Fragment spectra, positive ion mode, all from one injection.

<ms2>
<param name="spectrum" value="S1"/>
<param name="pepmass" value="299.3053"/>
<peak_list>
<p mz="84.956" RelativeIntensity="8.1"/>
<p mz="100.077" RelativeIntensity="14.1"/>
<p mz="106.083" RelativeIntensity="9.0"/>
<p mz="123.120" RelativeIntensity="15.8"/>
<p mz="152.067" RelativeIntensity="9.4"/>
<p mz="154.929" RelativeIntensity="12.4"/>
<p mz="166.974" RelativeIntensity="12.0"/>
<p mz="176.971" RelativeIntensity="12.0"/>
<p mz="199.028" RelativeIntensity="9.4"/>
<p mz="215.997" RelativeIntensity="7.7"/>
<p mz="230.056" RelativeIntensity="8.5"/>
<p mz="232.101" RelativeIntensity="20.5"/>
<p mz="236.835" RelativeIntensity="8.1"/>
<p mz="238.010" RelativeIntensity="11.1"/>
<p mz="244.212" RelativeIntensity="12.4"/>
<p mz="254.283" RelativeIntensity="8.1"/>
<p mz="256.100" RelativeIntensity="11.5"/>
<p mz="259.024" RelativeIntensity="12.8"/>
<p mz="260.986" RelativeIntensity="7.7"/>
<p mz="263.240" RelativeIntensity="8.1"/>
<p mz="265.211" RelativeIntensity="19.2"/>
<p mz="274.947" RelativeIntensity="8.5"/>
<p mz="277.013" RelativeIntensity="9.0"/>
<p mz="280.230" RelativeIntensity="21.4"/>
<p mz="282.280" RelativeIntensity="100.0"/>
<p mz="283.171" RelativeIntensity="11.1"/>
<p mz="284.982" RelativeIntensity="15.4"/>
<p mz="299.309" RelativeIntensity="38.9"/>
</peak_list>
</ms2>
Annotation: Precursor loses NH3 to 282.280. Ion formula probably C18H39N2O+. Much of the strong signal is not assigned to this ion. Eluted at 7.3 min.

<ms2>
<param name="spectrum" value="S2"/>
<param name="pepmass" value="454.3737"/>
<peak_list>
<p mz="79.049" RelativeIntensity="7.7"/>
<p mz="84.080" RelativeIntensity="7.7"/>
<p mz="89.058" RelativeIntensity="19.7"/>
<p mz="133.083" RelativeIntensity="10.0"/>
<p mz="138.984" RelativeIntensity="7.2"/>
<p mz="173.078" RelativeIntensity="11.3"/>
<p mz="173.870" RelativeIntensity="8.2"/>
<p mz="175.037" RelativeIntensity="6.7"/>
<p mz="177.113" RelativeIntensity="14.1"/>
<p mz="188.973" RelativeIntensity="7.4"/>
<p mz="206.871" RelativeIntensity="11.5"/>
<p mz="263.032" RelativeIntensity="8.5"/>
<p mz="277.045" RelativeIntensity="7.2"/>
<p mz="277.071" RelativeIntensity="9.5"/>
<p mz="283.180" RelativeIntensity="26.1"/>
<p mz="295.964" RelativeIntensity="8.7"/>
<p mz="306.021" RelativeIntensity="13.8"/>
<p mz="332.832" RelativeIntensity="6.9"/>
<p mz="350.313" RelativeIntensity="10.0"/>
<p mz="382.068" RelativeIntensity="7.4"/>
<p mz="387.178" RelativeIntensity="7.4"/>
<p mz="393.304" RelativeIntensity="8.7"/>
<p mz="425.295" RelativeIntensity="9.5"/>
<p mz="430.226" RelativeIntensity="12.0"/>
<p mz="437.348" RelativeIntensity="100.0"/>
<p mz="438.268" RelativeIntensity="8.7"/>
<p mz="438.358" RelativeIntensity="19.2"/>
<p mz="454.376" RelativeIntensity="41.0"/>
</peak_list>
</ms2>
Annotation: Precursor loses NH3 to 437.348. Formula: undetermined. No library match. Eluted at 8.3 min.

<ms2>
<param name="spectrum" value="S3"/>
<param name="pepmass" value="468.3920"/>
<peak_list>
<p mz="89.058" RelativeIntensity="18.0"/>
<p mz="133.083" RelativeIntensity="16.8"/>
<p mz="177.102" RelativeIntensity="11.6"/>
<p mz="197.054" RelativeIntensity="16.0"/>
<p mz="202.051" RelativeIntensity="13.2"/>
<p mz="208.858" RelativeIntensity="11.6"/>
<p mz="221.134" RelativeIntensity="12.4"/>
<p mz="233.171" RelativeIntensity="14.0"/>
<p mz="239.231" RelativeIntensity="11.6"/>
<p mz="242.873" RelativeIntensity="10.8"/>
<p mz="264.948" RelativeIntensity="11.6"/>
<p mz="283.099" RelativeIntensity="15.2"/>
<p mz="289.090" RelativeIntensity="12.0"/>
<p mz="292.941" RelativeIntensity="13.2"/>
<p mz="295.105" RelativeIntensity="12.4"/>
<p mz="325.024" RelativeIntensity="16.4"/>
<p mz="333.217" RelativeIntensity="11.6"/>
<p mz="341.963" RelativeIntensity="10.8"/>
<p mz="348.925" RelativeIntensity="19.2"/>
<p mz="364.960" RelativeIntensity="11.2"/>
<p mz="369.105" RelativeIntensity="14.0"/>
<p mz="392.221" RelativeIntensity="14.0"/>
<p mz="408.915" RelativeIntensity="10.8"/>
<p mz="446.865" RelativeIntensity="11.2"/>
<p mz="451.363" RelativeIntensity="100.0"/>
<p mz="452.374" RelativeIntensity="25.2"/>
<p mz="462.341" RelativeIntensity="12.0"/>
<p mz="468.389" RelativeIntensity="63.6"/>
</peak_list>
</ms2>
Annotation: Precursor loses NH3 to 451.363. Ion formula probably C24H54NO7+. This spectrum alone may not be enough to confirm it. Much of the strong signal is not assigned to this ion. Eluted at 8.8 min.

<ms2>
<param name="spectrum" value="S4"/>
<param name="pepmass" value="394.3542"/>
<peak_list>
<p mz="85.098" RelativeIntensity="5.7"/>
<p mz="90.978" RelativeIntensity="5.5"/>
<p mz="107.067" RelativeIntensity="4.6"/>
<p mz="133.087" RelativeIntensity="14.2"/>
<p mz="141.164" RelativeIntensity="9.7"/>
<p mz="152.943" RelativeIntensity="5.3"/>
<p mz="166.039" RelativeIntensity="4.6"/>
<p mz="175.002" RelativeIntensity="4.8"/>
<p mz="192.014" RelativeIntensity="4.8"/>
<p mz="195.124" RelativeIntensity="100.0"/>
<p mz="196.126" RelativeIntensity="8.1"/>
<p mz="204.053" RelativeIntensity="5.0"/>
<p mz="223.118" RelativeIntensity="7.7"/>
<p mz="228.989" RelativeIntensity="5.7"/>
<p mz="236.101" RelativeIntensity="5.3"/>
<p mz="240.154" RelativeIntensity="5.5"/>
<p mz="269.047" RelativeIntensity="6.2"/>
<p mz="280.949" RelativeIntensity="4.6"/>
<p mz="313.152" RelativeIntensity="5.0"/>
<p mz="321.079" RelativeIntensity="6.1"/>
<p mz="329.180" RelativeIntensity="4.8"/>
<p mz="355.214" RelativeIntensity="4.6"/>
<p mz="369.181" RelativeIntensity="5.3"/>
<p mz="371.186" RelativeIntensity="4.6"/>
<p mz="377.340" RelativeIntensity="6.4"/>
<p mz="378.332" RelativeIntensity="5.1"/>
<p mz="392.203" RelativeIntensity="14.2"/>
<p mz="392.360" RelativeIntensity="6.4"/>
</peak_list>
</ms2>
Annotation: Ion formula probably C21H48NO5+. Eluted at 9.2 min.
Ranked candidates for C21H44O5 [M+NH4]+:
- 2-[2-[2-(2-tridecoxyethoxy)ethoxy]ethoxy]ethanol, CCCCCCCCCCCCCOCCOCCOCCOCCO: 38%
- other: 62%

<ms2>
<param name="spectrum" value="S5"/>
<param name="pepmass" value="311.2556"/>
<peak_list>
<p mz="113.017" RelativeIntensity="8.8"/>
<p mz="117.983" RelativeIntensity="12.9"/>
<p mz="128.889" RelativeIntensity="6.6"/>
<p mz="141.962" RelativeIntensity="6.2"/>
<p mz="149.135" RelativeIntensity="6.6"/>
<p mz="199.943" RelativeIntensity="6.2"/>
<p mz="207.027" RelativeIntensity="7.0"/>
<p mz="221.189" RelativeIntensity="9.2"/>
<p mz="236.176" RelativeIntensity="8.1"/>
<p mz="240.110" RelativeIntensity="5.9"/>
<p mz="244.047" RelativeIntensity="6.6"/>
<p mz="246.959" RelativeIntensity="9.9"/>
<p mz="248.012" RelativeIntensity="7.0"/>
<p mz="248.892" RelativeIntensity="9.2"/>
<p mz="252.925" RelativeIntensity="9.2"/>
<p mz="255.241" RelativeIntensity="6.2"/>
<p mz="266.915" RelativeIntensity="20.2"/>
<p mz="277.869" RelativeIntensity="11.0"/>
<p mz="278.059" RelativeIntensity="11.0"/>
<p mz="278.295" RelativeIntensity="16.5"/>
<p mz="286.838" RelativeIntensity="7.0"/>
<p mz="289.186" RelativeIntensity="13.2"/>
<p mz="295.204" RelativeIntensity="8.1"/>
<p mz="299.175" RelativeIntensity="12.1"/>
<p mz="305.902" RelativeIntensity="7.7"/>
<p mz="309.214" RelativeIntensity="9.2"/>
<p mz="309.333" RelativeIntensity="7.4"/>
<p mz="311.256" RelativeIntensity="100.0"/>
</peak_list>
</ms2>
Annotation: Ion formula probably C19H35O3+. Possibly formed in the source. Eluted at 9.3 min.

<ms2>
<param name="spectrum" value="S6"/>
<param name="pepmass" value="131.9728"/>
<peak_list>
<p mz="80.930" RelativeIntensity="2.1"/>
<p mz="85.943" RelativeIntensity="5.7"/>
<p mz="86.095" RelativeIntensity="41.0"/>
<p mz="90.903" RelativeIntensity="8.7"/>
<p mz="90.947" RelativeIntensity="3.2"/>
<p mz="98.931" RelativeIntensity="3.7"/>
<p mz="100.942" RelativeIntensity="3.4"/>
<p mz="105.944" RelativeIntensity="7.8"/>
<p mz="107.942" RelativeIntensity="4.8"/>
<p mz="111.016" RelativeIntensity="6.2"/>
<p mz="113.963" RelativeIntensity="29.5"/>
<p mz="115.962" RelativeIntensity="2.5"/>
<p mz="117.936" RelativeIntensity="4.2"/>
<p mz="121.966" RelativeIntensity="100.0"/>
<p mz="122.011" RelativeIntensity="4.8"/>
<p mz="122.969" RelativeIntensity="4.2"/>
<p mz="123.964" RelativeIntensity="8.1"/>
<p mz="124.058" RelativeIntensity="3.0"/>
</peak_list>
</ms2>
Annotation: Reads as inorganic or metal-containing ion. Eluted at 9.9 min.

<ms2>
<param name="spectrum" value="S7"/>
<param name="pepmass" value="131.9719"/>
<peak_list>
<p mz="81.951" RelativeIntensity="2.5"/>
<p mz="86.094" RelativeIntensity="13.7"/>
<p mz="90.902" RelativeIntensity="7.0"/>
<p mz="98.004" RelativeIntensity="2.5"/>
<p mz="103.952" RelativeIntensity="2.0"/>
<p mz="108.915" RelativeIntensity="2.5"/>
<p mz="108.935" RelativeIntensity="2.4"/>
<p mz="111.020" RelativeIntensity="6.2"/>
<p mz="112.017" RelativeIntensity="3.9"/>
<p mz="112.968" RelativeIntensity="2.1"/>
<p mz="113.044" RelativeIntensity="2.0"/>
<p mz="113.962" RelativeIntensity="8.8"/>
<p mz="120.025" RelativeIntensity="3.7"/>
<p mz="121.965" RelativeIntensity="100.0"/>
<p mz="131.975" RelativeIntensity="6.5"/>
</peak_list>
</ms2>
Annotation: Reads as inorganic or metal-containing ion. Eluted at 10.5 min.

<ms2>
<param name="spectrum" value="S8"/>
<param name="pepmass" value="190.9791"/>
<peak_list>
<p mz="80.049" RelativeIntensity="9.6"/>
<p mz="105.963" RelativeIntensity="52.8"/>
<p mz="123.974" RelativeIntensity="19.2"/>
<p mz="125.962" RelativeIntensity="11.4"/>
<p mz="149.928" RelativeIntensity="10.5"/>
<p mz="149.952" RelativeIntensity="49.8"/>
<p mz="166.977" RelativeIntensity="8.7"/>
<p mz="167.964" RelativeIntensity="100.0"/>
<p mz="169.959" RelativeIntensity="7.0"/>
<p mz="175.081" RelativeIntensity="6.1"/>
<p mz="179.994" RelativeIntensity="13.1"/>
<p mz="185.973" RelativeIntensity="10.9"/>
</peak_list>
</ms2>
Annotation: Reads as inorganic or metal-containing ion. Eluted at 11.4 min.

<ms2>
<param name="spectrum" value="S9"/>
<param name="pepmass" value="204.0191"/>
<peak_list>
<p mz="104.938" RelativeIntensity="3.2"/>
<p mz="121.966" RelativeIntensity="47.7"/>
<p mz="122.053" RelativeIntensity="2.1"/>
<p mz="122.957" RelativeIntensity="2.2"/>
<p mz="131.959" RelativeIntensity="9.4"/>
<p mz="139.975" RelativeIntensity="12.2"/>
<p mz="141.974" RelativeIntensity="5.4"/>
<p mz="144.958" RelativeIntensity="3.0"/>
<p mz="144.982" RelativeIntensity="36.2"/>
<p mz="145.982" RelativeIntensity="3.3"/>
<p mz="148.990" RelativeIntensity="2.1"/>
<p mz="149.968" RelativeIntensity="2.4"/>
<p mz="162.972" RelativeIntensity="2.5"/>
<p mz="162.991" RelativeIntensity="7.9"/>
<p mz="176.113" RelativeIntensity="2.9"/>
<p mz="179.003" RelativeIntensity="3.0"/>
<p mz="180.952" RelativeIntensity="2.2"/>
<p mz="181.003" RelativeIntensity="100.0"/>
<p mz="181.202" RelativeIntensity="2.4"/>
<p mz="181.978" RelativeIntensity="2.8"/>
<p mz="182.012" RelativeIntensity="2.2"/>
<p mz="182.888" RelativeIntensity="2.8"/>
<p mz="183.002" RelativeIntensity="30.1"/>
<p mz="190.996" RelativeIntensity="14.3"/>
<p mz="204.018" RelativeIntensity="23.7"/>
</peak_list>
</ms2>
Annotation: Likely iron adduct ion: FeC5H12N2O3+. Eluted at 14.6 min.

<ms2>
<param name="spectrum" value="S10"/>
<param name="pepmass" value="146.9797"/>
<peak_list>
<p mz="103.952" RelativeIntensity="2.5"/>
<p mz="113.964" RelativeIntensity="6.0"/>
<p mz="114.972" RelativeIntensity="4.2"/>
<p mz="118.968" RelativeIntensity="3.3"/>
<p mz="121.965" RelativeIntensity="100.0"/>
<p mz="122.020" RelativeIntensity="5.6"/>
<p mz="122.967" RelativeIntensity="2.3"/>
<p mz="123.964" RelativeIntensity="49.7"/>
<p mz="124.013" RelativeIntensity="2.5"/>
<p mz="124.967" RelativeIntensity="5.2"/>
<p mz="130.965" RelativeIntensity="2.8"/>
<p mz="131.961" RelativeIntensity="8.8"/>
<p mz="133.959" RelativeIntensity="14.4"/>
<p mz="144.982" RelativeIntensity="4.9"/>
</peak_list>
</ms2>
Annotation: Reads as inorganic or metal-containing ion. Eluted at 15.0 min.

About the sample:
Mass spectrometer: maXis
Run type: blank
Data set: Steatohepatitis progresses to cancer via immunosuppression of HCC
